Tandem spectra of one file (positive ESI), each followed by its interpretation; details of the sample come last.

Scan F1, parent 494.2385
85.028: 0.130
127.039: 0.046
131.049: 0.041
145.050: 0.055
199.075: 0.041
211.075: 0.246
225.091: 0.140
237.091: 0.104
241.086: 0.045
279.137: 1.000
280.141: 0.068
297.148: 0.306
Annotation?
Ion C25H36NO9+, likely [M+NH4]+ of C25H32O9; structure open. Much of the strong signal is not assigned to this ion. RT 2.3 min.

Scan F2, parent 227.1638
69.034: 0.068 (C4H5O+)
71.049: 0.346 (C4H7O+)
81.070: 0.108 (C6H9+)
85.065: 0.174 (C5H9O+)
93.070: 0.180 (C7H9+)
95.086: 0.138 (C7H11+)
99.044: 0.225 (C5H7O2+)
99.080: 0.288 (C6H11O+)
105.070: 0.139 (C8H9+)
107.086: 0.185 (C8H11+)
109.065: 0.080 (C7H9O+)
109.101: 0.377 (C8H13+)
111.080: 0.106 (C7H11O+)
119.086: 0.143 (C9H11+)
121.101: 0.222
123.080: 1.000 (C8H11O+)
123.117: 0.080 (C9H15+)
125.096: 0.130
126.091: 0.102
127.075: 0.114 (C7H11O2+)
127.112: 0.232 (C8H15O+)
131.085: 0.106 (C10H11+ loss of C3H12O3)
133.101: 0.343 (C10H13+ loss of C3H10O3)
135.080: 0.154
141.091: 0.104 (C8H13O2+ loss of C5H10O)
145.101: 0.076 (C11H13+ loss of C2H10O3)
149.096: 0.129 (C10H13O+ loss of C3H10O2)
149.132: 0.151 (C11H17+ loss of C2H6O3)
151.112: 0.587 (C10H15O+ loss of C3H8O2)
153.091: 0.097 (C9H13O2+ loss of C4H10O)
163.112: 0.088 (C11H15O+ loss of C2H8O2)
167.143: 0.082 (C11H19O+ loss of C2H4O2)
173.132: 0.228 (C13H17+ loss of 3 H2O)
191.107: 0.082
191.143: 0.247 (C13H19O+ loss of 2 H2O)
209.154: 0.458 (C13H21O2+ loss of H2O)
Best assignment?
Ion C13H23O3+, likely [M+H]+ of C13H22O3; structure open. Estimated probability 0.87. RT 2.3 min.
Possible structures for C13H22O3 [M+H]+ (probability): 6,6-dimethyl-2,5,10-undecanetrione, CC(=O)CCCC(C)(C)C(=O)CCC(C)=O 0.19; something else 0.81

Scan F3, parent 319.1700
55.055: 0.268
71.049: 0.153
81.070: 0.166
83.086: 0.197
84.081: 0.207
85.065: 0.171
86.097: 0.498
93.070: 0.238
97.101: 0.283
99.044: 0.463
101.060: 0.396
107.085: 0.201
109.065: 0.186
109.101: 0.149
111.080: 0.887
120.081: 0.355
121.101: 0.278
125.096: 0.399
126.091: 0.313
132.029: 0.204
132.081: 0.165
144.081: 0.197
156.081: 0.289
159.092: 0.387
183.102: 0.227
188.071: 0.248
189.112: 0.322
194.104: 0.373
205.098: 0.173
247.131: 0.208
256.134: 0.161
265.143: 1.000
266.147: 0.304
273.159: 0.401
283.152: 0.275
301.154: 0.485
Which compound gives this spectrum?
Small ions: 156.081 C11H10N+, 144.081 C10H10N+, 132.081 C9H10N+, 120.081 C8H10N+, 109.101 C8H13+, 107.085 C8H11+, 97.101 C7H13+, 93.070 C7H9+, 86.097 C5H12N+, 84.081 C5H10N+, 83.086 C6H11+, 81.070 C6H9+, 55.055 C4H7+. RT 2.4 min.

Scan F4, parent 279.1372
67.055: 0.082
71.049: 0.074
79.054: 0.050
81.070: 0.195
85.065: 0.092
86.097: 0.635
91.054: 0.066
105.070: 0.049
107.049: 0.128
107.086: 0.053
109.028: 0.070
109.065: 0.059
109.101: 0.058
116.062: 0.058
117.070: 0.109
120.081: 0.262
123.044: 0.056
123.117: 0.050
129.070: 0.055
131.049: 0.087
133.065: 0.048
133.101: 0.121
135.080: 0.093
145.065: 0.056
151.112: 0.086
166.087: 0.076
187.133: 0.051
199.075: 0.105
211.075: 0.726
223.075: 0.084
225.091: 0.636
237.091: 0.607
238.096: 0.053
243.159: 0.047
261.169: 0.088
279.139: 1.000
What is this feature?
Tentative formulas, best first: C11H23N2O4S+ (96% of fragment height). Losses from the precursor: C3H6 to 237.091, C4H8 to 223.075, C5H8 to 211.075. Small ions: 133.101 C10H13+, 129.070 C10H9+, 123.117 C9H15+, 120.081 C8H10N+, 117.070 C9H9+, 109.101 C8H13+, 107.086 C8H11+, 105.070 C8H9+, 91.054 C7H7+, 86.097 C5H12N+, 81.070 C6H9+, 79.054 C6H7+, 67.055 C5H7+. RT 2.3 min.

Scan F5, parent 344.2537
72.081: 0.438 (C4H10N+)
86.097: 1.000 (C5H12N+)
132.102: 0.040 (C6H14NO2+)
181.050: 0.056 (C9H9O4+)
185.165: 0.697 (C10H21N2O+)
211.075: 0.064
213.160: 0.280 (C11H21N2O2+)
231.170: 0.068 (C11H23N2O3+)
Annotation?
[M+H]+ of C17H33N3O4; a weak lead is Val-Leu-Ile, CCC(C)C(NC(=O)C(CC(C)C)NC(=O)C(N)C(C)C)C(=O)O or something close to it. Likely class: Polypeptides. Estimated probability 0.51. RT 2.4 min.
Possible structures for C17H33N3O4 [M+H]+ (probability): Val-Ile-Ile, CCC(C)C(NC(=O)C(NC(=O)C(N)C(C)C)C(C)CC)C(=O)O 0.06; Val-Ile-Leu, CCC(C)C(NC(=O)C(N)C(C)C)C(=O)NC(CC(C)C)C(=O)O 0.04; Val-Leu-Ile, CCC(C)C(NC(=O)C(CC(C)C)NC(=O)C(N)C(C)C)C(=O)O 0.03; something else 0.87

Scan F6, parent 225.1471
71.049: 0.241 (C4H7O+)
72.080: 0.302
81.070: 0.221 (C6H9+)
83.048: 0.157 (C5H7O+)
83.086: 0.164 (C6H11+)
93.070: 0.203 (C7H9+)
95.049: 0.263 (C6H7O+)
95.086: 0.181 (C7H11+)
97.065: 0.226 (C6H9O+)
99.044: 0.721 (C5H7O2+)
105.070: 0.234 (C8H9+)
107.086: 0.418 (C8H11+)
109.065: 0.310 (C7H9O+)
119.086: 0.383 (C9H11+)
121.101: 0.361
123.080: 0.407 (C8H11O+)
125.096: 0.679
126.091: 0.206
133.101: 0.234 (C10H13+ loss of C3H8O3)
137.096: 0.203 (C9H13O+ loss of C4H8O2)
139.086: 0.197
147.080: 0.160 (C10H11O+ loss of C3H10O2)
147.117: 0.282 (C11H15+ loss of C2H6O3)
149.096: 0.828 (C10H13O+ loss of C3H8O2)
161.096: 0.406 (C11H13O+ loss of C2H8O2)
161.133: 0.192 (C12H17+ loss of CH2O2 + H2O)
165.102: 0.881
165.126: 0.207 (C11H17O+ loss of C2H4O2)
166.086: 1.000
167.107: 0.562 (C10H15O2+ loss of C3H6O)
179.106: 0.508 (C11H15O2+ loss of C2H6O)
181.134: 0.450
189.090: 0.191
189.127: 0.254 (C13H17O+ loss of 2 H2O)
207.102: 0.184
207.137: 0.550 (C13H19O2+ loss of H2O)
Best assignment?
Composition C13H21O3+; not identified further. Estimated probability 1.00. RT 2.4 min.

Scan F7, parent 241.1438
71.049: 0.127 (C4H7O+)
99.044: 1.000 (C5H7O2+)
107.086: 0.299 (C8H11+)
120.081: 0.041
125.096: 0.382
143.107: 0.049 (C8H15O2+ loss of C5H6O2)
162.091: 0.063
166.086: 0.733
167.090: 0.112
180.102: 0.080
208.097: 0.350
209.100: 0.079
Annotation?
Ion formula probably C13H21O4+. Estimated probability 0.55. RT 2.4 min.
Possible structures for C13H20O4 [M+H]+ (probability): 9-hydroxy-3-methyl-8-oxo-dodec-trans-6-en-4-olide, CCCC(O)C(=O)C=CCC1OC(=O)CC1C 0.32; something else 0.68

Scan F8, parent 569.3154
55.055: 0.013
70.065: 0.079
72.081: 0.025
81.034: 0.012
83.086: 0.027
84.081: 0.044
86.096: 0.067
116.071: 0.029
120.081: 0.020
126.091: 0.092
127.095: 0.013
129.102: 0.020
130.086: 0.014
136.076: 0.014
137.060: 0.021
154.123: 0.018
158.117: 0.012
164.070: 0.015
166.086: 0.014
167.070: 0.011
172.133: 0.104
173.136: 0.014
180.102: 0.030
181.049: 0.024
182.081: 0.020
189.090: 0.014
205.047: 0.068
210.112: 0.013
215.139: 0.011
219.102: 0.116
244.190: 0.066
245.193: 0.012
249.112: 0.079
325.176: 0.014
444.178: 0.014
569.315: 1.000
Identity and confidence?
Small ions: 120.081 C8H10N+, 116.071 C5H10NO2+, 86.096 C5H12N+, 84.081 C5H10N+, 83.086 C6H11+, 72.081 C4H10N+, 70.065 C4H8N+, 55.055 C4H7+. RT 2.4 min.

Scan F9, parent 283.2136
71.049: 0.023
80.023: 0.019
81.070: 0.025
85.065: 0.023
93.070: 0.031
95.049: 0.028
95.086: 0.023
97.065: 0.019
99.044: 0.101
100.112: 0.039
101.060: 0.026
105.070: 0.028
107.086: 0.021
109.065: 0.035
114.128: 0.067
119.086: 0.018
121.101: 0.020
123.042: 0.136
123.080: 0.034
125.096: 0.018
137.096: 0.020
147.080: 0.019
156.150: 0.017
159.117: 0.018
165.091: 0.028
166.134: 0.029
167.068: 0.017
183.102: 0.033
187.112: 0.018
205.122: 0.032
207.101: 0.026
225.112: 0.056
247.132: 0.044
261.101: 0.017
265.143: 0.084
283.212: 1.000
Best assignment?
Small ions: 159.117 C12H15+, 119.086 C9H11+, 114.128 C7H16N+, 107.086 C8H11+, 105.070 C8H9+, 100.112 C6H14N+, 95.086 C7H11+, 93.070 C7H9+, 81.070 C6H9+, 80.023 C3H2N3+. RT 2.4 min.

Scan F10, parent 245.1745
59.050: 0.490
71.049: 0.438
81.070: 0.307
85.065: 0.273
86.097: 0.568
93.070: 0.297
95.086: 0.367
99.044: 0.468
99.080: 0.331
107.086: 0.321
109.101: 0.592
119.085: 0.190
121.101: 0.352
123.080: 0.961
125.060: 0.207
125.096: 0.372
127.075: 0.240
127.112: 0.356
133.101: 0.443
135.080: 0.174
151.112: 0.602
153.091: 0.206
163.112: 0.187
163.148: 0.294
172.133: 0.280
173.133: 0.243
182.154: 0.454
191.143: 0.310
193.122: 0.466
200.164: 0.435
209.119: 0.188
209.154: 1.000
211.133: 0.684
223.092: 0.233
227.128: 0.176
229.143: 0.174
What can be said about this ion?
Losses from the precursor: 2 H2O to 209.154, 3 H2O to 191.143. Small ions: 109.101 C8H13+, 95.086 C7H11+, 86.097 C5H12N+, 81.070 C6H9+, 59.050 C3H7O+. RT 2.3 min.

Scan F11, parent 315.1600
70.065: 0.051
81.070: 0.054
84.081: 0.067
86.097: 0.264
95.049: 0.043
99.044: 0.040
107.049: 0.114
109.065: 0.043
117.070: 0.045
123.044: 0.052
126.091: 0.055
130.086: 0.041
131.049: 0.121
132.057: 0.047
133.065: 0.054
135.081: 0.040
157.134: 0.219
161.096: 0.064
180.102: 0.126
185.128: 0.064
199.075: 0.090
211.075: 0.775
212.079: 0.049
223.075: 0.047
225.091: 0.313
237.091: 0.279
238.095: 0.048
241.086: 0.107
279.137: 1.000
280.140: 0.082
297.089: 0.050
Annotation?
Small ions: 86.097 C5H12N+, 84.081 C5H10N+, 81.070 C6H9+, 70.065 C4H8N+. RT 2.3 min.

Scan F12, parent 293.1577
55.055: 0.046 (C4H7+)
67.055: 0.236 (C5H7+)
71.049: 0.072 (C4H7O+)
71.086: 0.042 (C5H11+)
81.070: 0.074 (C6H9+)
83.086: 0.049 (C6H11+)
93.070: 0.079 (C7H9+)
95.086: 0.089 (C7H11+)
99.044: 0.112 (C5H7O2+)
99.080: 0.117 (C6H11O+)
105.070: 0.042 (C8H9+)
107.086: 0.137 (C8H11+)
109.065: 0.050 (C7H9O+)
109.101: 0.652 (C8H13+)
111.080: 0.047 (C7H11O+)
119.086: 0.109 (C9H11+)
122.027: 0.222
123.080: 0.077 (C8H11O+)
125.096: 0.083
127.112: 0.079 (C8H15O+)
135.080: 0.080 (C9H11O+)
136.062: 0.217
137.096: 0.073 (C9H13O+)
147.117: 0.050 (C11H15+)
149.096: 0.058 (C10H13O+)
153.091: 0.211 (C9H13O2+)
155.107: 0.400 (C9H15O2+)
165.128: 0.050 (C11H17O+)
171.102: 0.067 (C9H15O3+)
173.117: 1.000 (C9H17O3+)
189.127: 0.053
203.073: 0.089
229.143: 0.079 (C12H21O4+ loss of CH2O2 + H2O)
239.164: 0.080
274.110: 0.042
275.148: 0.228 (C13H23O6+ loss of H2O)
What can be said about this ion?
A weak lead: MG 10:1;O3, C13H24O7, [M+H]+. Estimated probability 0.71. RT 2.4 min.

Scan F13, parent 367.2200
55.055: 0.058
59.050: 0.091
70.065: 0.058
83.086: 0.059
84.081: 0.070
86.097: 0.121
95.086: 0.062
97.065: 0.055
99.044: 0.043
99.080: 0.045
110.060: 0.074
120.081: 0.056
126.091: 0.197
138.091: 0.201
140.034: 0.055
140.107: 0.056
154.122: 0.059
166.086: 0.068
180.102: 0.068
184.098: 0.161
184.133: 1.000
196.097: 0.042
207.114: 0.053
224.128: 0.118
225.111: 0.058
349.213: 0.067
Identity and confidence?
Tentative formulas, best first: C19H31N2O5+ (100% of fragment height). Small ions: 140.034 C6H6NO3+, 120.081 C8H10N+, 95.086 C7H11+, 86.097 C5H12N+, 84.081 C5H10N+, 83.086 C6H11+, 70.065 C4H8N+, 59.050 C3H7O+, 55.055 C4H7+. RT 2.4 min.

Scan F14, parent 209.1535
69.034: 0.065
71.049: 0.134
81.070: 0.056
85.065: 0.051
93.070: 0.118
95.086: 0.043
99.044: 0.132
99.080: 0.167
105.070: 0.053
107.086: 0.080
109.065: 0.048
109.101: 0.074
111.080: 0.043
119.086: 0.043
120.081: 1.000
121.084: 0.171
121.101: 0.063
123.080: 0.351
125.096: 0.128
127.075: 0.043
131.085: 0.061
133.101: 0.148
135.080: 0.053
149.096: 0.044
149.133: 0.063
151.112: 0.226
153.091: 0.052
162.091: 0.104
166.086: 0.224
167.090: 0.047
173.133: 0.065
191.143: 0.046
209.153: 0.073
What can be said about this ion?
Small ions: 149.133 C11H17+, 133.101 C10H13+, 109.101 C8H13+, 107.086 C8H11+, 105.070 C8H9+, 93.070 C7H9+, 81.070 C6H9+. RT 2.3 min.

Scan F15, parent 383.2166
70.065: 0.047 (C4H8N+)
84.081: 0.046 (C5H10N+)
86.097: 0.041 (C5H12N+)
110.060: 0.050 (C6H8NO+)
110.096: 0.042 (C7H12N+)
116.071: 0.040 (C5H10NO2+)
126.091: 0.064 (C7H12NO+)
138.091: 0.174 (C8H12NO+)
140.107: 0.057 (C8H14NO+)
148.076: 0.127 (C9H10NO+)
164.070: 0.080 (C9H10NO2+)
166.086: 0.254 (C9H12NO2+)
170.118: 0.491 (C9H16NO2+)
176.070: 0.102 (C10H10NO2+)
180.102: 0.091 (C10H14NO2+)
182.081: 0.304 (C9H12NO3+)
194.081: 0.066 (C10H12NO3+)
208.097: 0.347 (C11H14NO3+)
226.108: 0.099 (C11H16NO4+)
240.123: 1.000 (C12H18NO4+)
241.107: 0.068 (C12H17O5+)
241.127: 0.040
258.133: 0.324 (C12H20NO5+)
Annotation?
Ion formula probably C19H31N2O6+. Estimated probability 0.68. RT 2.4 min.

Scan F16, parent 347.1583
55.055: 0.035 (C4H7+)
60.081: 0.030 (C3H10N+)
70.065: 0.055 (C4H8N+)
72.081: 0.035 (C4H10N+)
81.070: 0.050 (C6H9+)
84.081: 0.087 (C5H10N+)
86.096: 0.161 (C5H12N+)
93.070: 0.029 (C7H9+)
95.049: 0.047 (C6H7O+)
95.086: 0.030 (C7H11+)
101.060: 0.036 (C5H9O2+)
107.086: 0.030 (C8H11+)
109.101: 0.027 (C8H13+)
116.071: 0.037 (C5H10NO2+)
120.081: 0.029 (C8H10N+)
123.044: 0.052 (C7H7O2+)
123.117: 0.048 (C9H15+)
125.060: 0.033 (C7H9O2+)
125.096: 0.037
126.091: 0.048 (C7H12NO+)
137.060: 0.056 (C8H9O2+)
148.073: 0.046
151.039: 0.082 (C8H7O3+)
164.107: 0.047 (C10H14NO+)
167.107: 0.029 (C10H15O2+)
168.065: 0.047 (C8H10NO3+)
177.103: 0.032 (C10H13N2O+)
180.102: 0.263 (C10H14NO2+)
187.144: 0.049
204.063: 0.367
209.117: 0.059 (C12H17O3+)
215.139: 0.031 (C10H19N2O3+)
247.144: 0.094 (C14H19N2O2+)
293.174: 0.036
329.149: 0.053 (C18H21N2O4+ loss of H2O)
347.158: 1.000 (C18H23N2O5+ (precursor))
What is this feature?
Ion formula probably C18H23N2O5+. This scan alone may not settle the call. Estimated probability 0.71. RT 2.3 min.

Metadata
Sample origin: Homo sapiens
Instrument: Q Exactive
Method: C18 positive ESI, Q Exactive
Clinical group: healthy
Material: feces
Extract: ethanol-water (9:1)
Project: Amerindians UrbanizationGradient
